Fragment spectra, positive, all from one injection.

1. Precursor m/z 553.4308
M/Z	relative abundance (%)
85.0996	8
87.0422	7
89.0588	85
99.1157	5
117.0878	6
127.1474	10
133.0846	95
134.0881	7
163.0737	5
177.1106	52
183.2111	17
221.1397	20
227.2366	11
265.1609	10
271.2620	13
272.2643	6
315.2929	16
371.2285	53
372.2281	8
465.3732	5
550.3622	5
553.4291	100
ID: C29H61O9+; most likely C29H60O9 as [M+H]+. No structure assigned. Likely class: Organooxygen compounds. This scan alone may not settle the call. tR 406 s.
Annotated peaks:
m/z 553.4291 C29H61O9+ precursor
m/z 271.2620 C17H35O2+
m/z 227.2366 C15H31O+
m/z 177.1106 C8H17O4+
m/z 163.0737 C10H11O2+
m/z 133.0846 C6H13O3+
m/z 127.1474 C9H19+
m/z 99.1157 C7H15+
m/z 89.0588 C4H9O2+
Ranked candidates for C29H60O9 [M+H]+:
CCCCCCCCCCCCCOCCOCCOCCOCCOCCOCCOCCOCCO: 0.25
something else: 0.75

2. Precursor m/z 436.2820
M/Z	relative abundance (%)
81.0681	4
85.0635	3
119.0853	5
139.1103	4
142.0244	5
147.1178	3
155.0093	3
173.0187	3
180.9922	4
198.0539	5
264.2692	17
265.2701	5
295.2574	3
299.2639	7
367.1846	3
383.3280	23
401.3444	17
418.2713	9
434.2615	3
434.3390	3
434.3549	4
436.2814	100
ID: Tentative composition C21H43NO6P+. tR 330 s.

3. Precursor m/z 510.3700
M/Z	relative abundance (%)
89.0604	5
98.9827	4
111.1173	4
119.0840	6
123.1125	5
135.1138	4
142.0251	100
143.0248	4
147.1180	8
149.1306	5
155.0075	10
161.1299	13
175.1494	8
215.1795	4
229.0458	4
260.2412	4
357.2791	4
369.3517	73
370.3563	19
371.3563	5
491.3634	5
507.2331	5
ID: Tentatively CC(C)CCCC(C)C1CCC2C3CC=C4CC(OP(=O)(O)OCCN)CCC4(C)C3CCC12C or a related isomer (C29H52NO4P, [M+H]+). This scan alone may not settle the call. tR 417 s.
Annotated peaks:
m/z 142.0251 C2H9NO4P+
m/z 119.0840 C9H11+
m/z 98.9827 H4O4P+
Ranked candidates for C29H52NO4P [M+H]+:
CC(C)CCCC(C)C1CCC2C3CC=C4CC(OP(=O)(O)OCCN)CCC4(C)C3CCC12C: 0.14
something else: 0.86

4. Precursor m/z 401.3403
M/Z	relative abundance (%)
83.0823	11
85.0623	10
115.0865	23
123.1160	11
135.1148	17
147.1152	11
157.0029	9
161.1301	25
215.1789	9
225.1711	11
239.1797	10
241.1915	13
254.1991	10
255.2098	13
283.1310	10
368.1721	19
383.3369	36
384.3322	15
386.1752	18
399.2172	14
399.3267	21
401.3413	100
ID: Tentative composition C27H45O2+. Some main peaks are unassigned, so the spectrum may be mixed. tR 311 s.

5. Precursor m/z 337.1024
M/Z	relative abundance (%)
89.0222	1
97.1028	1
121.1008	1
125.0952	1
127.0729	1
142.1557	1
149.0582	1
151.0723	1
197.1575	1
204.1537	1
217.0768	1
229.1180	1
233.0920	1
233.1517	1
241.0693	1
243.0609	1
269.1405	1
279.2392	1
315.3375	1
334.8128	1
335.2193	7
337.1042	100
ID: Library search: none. No formula scored well. By mass alone: 121.1008 C9H13+, 89.0222 C3H5O3+. tR 304 s.

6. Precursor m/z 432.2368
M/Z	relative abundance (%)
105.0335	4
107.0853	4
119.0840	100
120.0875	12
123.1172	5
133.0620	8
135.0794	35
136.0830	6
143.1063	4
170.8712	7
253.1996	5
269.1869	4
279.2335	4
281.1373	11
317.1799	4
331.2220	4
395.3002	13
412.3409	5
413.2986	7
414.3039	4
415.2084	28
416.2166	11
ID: Tentative composition C23H31N5NaO2+. tR 304 s.
Annotated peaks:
m/z 416.2166 C23H29N4NaO2+•
m/z 415.2084 C23H28N4NaO2+ loss of NH3
m/z 281.1373 C16H17N4O+ loss of C7H14NNaO
m/z 135.0794 C9H11O+
m/z 133.0620 C7H10NaO+
m/z 119.0840 C9H11+

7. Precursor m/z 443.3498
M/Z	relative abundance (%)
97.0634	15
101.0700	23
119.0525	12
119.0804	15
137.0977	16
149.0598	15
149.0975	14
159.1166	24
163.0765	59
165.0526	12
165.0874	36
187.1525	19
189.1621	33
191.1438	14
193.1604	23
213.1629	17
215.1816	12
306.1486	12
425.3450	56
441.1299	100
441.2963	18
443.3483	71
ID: Tentative composition C29H47O3+. This scan alone may not settle the call. tR 351 s.

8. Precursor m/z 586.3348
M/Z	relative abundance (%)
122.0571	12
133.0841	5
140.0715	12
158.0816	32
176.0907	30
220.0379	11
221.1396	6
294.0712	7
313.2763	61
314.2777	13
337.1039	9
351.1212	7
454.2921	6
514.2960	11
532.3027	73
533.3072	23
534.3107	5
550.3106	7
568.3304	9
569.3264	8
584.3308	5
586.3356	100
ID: C26H53NO11P+; most likely C26H52NO11P as [M+H]+. No structure assigned. Likely class: Glycerophospholipids. tR 339 s.
Annotated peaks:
m/z 550.3106 C26H49NO9P+ loss of 2 H2O
m/z 532.3027 C26H47NO8P+ loss of 3 H2O
m/z 454.2921 C21H45NO7P+ loss of C5H8O4
m/z 313.2763 C22H35N+•
m/z 294.0712 C10H17NO7P+
m/z 176.0907 C7H14NO4+

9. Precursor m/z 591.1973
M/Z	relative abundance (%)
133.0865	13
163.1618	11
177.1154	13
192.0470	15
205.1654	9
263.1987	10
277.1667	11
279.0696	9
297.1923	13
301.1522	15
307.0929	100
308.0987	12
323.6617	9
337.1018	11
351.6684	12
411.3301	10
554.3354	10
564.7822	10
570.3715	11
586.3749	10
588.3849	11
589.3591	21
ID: Tentative composition C34H32NaO8+. This scan alone may not settle the call. tR 343 s.

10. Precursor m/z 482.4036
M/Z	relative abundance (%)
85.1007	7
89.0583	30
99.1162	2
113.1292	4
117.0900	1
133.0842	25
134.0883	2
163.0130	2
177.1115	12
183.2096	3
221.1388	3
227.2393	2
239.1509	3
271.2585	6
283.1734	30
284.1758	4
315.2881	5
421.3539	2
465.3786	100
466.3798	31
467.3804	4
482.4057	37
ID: Tentative composition C25H56NO7+. This scan alone may not settle the call. tR 407 s.
Annotated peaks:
m/z 482.4057 C25H56NO7+ precursor
m/z 465.3786 C25H53O7+ loss of NH3
m/z 283.1734 C12H27O7+ loss of C13H29N
m/z 85.1007 C6H13+
Ranked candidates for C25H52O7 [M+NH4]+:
CCCCCCCCCCCCCOCCOCCOCCOCCOCCOCCO: 0.27
CC(C)CCCCCCCCCCOCCOCCOCCOCCOCCOCCO: 0.04
something else: 0.69

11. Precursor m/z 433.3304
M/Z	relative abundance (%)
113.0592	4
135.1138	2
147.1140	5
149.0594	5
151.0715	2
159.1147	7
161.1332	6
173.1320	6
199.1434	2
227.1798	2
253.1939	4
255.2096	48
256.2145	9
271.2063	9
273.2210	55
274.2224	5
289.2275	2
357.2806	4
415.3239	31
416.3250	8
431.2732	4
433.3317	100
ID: Composition C27H45O4+; not identified further. This scan alone may not settle the call. tR 377 s.
Annotated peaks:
m/z 433.3317 C27H45O4+ precursor
m/z 273.2210 C19H29O+ loss of C8H16O3
m/z 255.2096 C19H27+ loss of C8H18O4
m/z 173.1320 C13H17+
m/z 149.0594 C9H9O2+
m/z 113.0592 C6H9O2+
Ranked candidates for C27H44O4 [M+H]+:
CC1COC(C2(O)OC3CC4C5CCC6CC(O)CCC6(C)C5CCC4(C)C3C2C)C1: 0.13
CC1COC2(OC3CC4C5CCC6CC(O)CCC6(C)C5CCC4(C)C3C2C)C1CO: 0.10
Barbourgenin, CC1C2C(CC3C4CCC5CC(O)CCC5(C)C4CCC32C)OC12CCC(CO)CO2: 0.04
CC1COC2(OC3CC4C5CCC6CC(O)CCC6(C)C5CCC4(C)C3C2C)C(O)C1: 0.04
something else: 0.69

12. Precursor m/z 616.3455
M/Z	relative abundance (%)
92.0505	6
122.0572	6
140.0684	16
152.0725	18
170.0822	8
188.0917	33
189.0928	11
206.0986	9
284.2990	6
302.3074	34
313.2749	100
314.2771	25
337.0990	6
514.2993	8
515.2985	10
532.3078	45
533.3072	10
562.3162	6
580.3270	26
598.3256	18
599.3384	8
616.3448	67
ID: C27H55NO12P+; most likely C27H54NO12P as [M+H]+. No structure assigned. Likely class: Glycerophospholipids. tR 334 s.
Annotated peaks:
m/z 616.3448 C27H55NO12P+ precursor
m/z 533.3072 C23H50O11P+ loss of C4H5NO
m/z 515.2985 C26H46NO7P+•
m/z 514.2993 C26H44NO9+ loss of CH11O3P
m/z 313.2749 C22H35N+•
m/z 188.0917 C8H14NO4+
Ranked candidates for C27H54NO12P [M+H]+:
CCCCCCCCCCCCCCCC(=O)OCC(O)COP(=O)(O)OCCNCC1(O)OCC(O)C(O)C1O: 0.34
CCCCCCCCCCCCCCCC(=O)OC(CO)COP(=O)(O)OCCNCC1(O)OCC(O)C(O)C1O: 0.12
something else: 0.54

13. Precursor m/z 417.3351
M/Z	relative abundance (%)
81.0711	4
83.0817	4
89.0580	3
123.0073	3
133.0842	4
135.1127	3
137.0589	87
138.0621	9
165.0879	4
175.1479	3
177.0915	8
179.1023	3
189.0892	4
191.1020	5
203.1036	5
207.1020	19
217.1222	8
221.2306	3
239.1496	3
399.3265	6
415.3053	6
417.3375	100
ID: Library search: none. Tentative formulas, best first: C27H45O3+, score 0.70. Under C27H45O3+: peaks explained: 217.1222 C14H17O2+, 189.0892 C12H13O2+, 137.0589 C8H9O2+. tR 385 s.

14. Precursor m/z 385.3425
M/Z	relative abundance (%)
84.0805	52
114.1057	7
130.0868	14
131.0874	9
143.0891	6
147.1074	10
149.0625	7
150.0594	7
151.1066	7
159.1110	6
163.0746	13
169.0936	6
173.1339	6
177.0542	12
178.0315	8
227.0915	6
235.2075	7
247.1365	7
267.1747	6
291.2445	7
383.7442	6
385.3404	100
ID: Tentative composition C22H45N2O3+. tR 338 s.

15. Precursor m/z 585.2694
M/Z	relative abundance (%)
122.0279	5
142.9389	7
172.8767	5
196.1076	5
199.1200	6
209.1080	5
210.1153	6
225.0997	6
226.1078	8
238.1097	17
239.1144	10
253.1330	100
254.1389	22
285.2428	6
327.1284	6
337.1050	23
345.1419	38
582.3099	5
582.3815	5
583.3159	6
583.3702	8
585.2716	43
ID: Tentative composition C33H37N4O6+. Likely class: Tetrapyrroles and derivatives. tR 304 s.
Annotated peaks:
m/z 585.2716 C33H37N4O6+ precursor
m/z 345.1419 C18H21N2O5+
m/z 327.1284 C13H19N4O6+
m/z 253.1330 C16H17N2O+
m/z 238.1097 C15H14N2O+•
m/z 196.1076 C9H14N3O2+
Ranked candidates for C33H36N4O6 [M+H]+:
C=CC1=C(C)C(=Cc2[nH]c(Cc3[nH]c(C=C4NC(=O)C(C)=C4CCC(=O)O)c(CCC(=O)O)c3C)c(C)c2C=C)NC1=O: 0.11
C=CC1=C(C)C(=O)NC1=Cc1[nH]c(Cc2[nH]c(C=C3NC(=O)C(C)=C3CCC(=O)O)c(CCC(=O)O)c2C)c(C=C)c1C: 0.09
C=C=c1c(C)c(O)[nH]c1=Cc1[nH]c(Cc2[nH]c(C=c3[nH]c(O)c(C)c3=CCC(=O)O)c(CCC(=O)O)c2C)c(C)c1C=C: 0.07
C=Cc1c(Cc2[nH]c(C=c3[nH]c(O)c(CCC(=O)O)c3=C)c(C)c2C=C)[nH]c(C=c2[nH]c(O)c(CCC(=O)O)c2=C)c1C: 0.06
something else: 0.67

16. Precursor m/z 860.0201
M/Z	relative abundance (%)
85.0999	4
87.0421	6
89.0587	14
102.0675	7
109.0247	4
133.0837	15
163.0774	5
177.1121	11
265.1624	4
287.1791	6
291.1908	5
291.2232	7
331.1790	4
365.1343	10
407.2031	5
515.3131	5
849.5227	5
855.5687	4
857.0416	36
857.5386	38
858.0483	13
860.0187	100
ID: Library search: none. No formula scored well. By mass alone: 89.0587 C4H9O2+, 85.0999 C6H13+. Possible markers: 89.0587 (polyethylene glycol unit). tR 363 s.

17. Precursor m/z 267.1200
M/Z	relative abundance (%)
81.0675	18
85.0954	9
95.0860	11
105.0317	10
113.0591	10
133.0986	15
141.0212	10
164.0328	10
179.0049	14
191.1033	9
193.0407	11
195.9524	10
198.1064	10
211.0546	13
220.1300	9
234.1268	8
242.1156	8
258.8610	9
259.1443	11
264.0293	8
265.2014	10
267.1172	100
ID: Tentative composition C12H20NaO5+. tR 307 s.

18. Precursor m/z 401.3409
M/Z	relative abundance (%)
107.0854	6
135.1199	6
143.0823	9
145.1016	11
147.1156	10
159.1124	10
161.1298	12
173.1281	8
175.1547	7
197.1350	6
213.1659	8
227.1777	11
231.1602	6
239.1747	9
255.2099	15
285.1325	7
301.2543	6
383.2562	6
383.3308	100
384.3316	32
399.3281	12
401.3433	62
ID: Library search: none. No formula scored well. By mass alone: 147.1156 C11H15+, 107.0854 C8H11+. tR 332 s.

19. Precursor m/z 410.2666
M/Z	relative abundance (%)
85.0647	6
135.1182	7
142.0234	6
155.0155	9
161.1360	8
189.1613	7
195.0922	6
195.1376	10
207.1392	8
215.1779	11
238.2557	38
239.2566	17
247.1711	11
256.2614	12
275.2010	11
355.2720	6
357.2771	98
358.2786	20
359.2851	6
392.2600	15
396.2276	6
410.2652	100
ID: Composition C19H41NO6P+; not identified further. This scan alone may not settle the call. tR 314 s.

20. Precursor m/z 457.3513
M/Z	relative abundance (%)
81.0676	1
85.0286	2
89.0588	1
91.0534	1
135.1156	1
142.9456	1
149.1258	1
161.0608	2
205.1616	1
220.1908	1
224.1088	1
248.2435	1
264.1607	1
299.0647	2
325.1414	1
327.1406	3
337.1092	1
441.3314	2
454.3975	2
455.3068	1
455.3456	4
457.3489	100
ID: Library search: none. No formula scored well. By mass alone: 135.1156 C10H15+, 91.0534 C7H7+, 89.0588 C4H9O2+, 85.0286 C4H5O2+. Possible markers: 91.0534 (benzyl or tropylium), 89.0588 (polyethylene glycol unit). tR 416 s.

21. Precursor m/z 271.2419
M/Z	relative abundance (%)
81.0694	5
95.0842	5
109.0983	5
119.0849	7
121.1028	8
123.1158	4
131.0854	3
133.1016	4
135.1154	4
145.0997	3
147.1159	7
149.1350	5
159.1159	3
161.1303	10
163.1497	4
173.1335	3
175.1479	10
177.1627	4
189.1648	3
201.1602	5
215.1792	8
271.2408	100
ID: Composition C20H31+; not identified further. tR 355 s.

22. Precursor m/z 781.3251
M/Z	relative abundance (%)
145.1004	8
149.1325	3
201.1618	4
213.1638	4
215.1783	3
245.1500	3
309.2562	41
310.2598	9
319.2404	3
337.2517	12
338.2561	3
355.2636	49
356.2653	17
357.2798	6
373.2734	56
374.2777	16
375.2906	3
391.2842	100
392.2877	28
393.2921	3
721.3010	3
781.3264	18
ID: Tentative composition C36H54NaO17+. This scan alone may not settle the call. tR 296 s.
Annotated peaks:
m/z 781.3264 C36H54NaO17+ precursor
m/z 391.2842 C24H39O4+
m/z 373.2734 C24H37O3+
m/z 337.2517 C24H33O+
m/z 309.2562 C23H33+
m/z 145.1004 C11H13+

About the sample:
Organism or sample type: Homo sapiens
Mass spectrometer: maXis
Material: feces
Data set: Danone fermentation study
